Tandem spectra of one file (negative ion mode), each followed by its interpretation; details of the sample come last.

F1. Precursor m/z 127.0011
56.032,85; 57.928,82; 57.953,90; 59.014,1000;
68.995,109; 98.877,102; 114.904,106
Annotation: Ion formula probably C3H2F3O2-. This scan alone may not settle the call. Some main peaks are unassigned, so the spectrum may be mixed. tR 22.2 min. CE 35.

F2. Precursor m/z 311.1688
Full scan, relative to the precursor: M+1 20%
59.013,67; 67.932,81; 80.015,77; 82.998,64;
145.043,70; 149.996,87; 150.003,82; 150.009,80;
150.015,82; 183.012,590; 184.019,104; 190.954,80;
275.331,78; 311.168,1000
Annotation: Ion formula C17H27O3S-; adduct and structure open. This scan alone may not settle the call. tR 22.2 min. CE 35.

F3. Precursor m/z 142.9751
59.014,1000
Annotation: Ion formula probably C2H4ClO5-. This ion alone may not settle the call. The spectrum may be mixed. tR 22.3 min. CE 35.

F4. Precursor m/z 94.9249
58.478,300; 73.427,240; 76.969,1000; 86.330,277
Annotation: Reads as inorganic or metal-containing ion. This scan alone may not settle the call. tR 22.3 min. CE 35.

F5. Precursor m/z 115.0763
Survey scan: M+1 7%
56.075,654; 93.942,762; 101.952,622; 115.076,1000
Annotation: Ion formula probably C6H11O2-. This scan alone may not settle the call. Some main peaks are unassigned, so the spectrum may be mixed. tR 22.2 min. CE 35.

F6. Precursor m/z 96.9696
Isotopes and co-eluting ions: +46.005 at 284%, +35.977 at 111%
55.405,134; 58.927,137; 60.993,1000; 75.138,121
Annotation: Ion formula probably CH2ClO3-. This scan alone may not settle the call. tR 22.2 min. CE 35.
Ranked candidates: Carbonic acid, O=C(O)O as [M+Cl]-, p=0.20; chloromethanetriol, OC(O)(O)Cl as [M-H]-, p=0.09; other, p=0.71
Fragment ions: 60.993: CHO3- loss of HCl

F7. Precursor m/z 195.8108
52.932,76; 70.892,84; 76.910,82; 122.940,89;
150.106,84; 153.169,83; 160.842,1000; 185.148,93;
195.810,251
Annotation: Reads as inorganic or metal-containing ion. tR 22.1 min. CE 35.

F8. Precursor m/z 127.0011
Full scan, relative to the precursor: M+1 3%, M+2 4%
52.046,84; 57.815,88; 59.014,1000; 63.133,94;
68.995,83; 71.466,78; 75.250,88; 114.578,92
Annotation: Ion formula probably C3H2F3O2-. This scan alone may not settle the call. Some main peaks are unassigned, so the spectrum may be mixed. tR 22.3 min. CE 35.

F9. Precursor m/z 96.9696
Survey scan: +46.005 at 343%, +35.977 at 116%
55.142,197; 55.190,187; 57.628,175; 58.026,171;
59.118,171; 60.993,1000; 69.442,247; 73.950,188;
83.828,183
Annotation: Ion formula probably CH2ClO3-. This scan alone may not settle the call. Some main peaks are unassigned, so the spectrum may be mixed. tR 22.2 min. CE 35.

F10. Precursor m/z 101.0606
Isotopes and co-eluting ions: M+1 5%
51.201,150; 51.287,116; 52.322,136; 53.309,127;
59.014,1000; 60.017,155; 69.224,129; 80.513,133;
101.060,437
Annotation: C5H9O2-; most likely C5H10O2 as [M-H]-. No structure assigned. tR 22.3 min. CE 35.
Ranked candidates for C5H10O2 [M-H]-: Propyl acetate, CCCOC(C)=O, p=0.14; Isopropyl acetate, CC(=O)OC(C)C, p=0.11; other, p=0.75
Fragment ions: 101.060: C5H9O2- (precursor); 59.014: C2H3O2- loss of C3H6

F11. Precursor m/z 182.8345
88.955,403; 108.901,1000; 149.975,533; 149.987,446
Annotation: Reads as inorganic or metal-containing ion. tR 22.3 min. CE 35.

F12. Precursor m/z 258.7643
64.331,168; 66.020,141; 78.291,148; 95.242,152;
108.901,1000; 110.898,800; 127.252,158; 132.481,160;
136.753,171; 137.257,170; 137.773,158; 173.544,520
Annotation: Reads as inorganic or metal-containing ion. This scan alone may not settle the call. tR 22.2 min. CE 35.

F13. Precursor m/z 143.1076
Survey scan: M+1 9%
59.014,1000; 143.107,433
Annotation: C8H15O2-; most likely C8H16O2 as [M-H]-. No structure assigned. This scan alone may not settle the call. tR 22.3 min. CE 35.
Ranked candidates for C8H16O2 [M-H]-: Hexyl acetate, CCCCCCOC(C)=O, p=0.23; other, p=0.77
Fragment ions: 143.107: C8H15O2- (precursor); 59.014: C2H3O2- loss of C6H12

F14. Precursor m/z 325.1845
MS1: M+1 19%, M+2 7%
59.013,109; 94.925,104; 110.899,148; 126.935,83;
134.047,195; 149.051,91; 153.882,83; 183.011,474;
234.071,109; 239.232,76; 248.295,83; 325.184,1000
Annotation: Ion formula probably C18H29O3S-. This scan alone may not settle the call. tR 22.3 min. CE 35.

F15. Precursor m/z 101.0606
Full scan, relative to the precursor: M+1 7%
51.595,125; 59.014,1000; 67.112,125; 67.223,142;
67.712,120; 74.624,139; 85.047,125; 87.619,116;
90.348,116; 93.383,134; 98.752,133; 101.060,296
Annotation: Ion formula C5H9O2-; adduct and structure open. This scan alone may not settle the call. tR 22.2 min. CE 35.

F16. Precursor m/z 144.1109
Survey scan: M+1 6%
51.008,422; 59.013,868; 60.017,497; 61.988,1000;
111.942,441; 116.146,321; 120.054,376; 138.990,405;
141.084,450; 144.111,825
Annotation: Ion formula probably C8H15O2-. What was isolated is the M+1 isotope of that ion. tR 22.3 min. CE 35.

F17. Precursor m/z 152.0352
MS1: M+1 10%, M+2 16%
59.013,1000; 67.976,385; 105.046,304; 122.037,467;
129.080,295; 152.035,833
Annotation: C7H6NO3-; most likely C7H7NO3 as [M-H]-. No structure assigned. tR 22.2 min. CE 35.

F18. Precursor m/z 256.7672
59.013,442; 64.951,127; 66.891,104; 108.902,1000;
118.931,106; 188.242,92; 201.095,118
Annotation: Reads as inorganic or metal-containing ion. The spectrum may be mixed. tR 22.2 min. CE 35.

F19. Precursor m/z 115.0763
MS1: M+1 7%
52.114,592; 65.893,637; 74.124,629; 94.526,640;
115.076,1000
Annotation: Ion formula probably C6H11O2-. This scan alone may not settle the call. Some main peaks are unassigned, so the spectrum may be mixed. tR 22.3 min. CE 35.

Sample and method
Species: Vibrio cholerae
MS platform: Thermo Fusion Orbitrap
This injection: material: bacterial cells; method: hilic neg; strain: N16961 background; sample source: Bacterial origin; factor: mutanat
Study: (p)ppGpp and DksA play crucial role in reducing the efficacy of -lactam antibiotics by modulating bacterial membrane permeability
